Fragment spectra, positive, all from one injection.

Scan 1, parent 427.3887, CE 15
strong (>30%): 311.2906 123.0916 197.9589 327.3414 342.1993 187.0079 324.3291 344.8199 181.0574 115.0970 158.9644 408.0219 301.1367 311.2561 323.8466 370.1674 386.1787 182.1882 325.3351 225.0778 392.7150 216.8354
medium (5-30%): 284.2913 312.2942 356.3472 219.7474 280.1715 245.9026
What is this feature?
Ion formula probably C25H51N2O3+. The call may need more than this one scan. Some main peaks are unassigned, so the spectrum may be mixed. Eluted at 9.0 min.

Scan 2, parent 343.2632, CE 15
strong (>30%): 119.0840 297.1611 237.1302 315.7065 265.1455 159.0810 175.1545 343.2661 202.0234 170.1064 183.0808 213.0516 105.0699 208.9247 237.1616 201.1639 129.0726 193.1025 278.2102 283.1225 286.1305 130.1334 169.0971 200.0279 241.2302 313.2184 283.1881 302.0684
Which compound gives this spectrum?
Low-mass fragments fit 130.1334 C6H16N3+, 105.0699 C8H9+. Eluted at 7.2 min.

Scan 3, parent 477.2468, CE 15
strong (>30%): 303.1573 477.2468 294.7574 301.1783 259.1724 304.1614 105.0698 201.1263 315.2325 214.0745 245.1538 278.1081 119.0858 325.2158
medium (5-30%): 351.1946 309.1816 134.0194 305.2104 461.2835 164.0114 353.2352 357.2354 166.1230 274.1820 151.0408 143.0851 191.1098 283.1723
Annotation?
Low-mass fragments fit 119.0858 C9H11+, 105.0698 C8H9+. Eluted at 6.2 min.

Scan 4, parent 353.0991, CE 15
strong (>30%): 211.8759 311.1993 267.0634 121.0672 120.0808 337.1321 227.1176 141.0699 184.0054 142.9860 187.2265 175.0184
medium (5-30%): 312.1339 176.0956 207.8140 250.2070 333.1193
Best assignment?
Low-mass fragments fit 141.0699 C11H9+, 120.0808 C8H10N+. Often a marker: 120.0808 (phenylalanine immonium); isomers are possible. Eluted at 8.7 min.

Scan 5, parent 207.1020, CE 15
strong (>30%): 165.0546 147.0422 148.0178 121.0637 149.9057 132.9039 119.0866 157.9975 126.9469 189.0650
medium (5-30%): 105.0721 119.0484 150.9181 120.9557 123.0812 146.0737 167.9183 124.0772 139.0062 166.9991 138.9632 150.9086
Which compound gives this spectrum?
Composition C12H15O3+; not identified further. A better scan would help confirm this. Some main peaks are unassigned, so the spectrum may be mixed. Eluted at 3.8 min.

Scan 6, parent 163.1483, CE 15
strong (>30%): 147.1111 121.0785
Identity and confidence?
Ion formula probably C12H19+. Possibly formed in the source. Some main peaks are unassigned, so the spectrum may be mixed. Eluted at 7.1 min.

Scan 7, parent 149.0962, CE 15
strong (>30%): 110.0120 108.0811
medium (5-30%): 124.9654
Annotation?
Composition C10H13O+; not identified further. Possibly formed in the source. Some main peaks are unassigned, so the spectrum may be mixed. Eluted at 6.4 min.

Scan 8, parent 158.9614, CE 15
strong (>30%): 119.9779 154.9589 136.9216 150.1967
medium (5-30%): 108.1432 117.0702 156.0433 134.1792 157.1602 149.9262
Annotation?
No confident match or formula. Eluted at 14.5 min.

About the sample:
MS platform: Waters SYNAPT G2-S
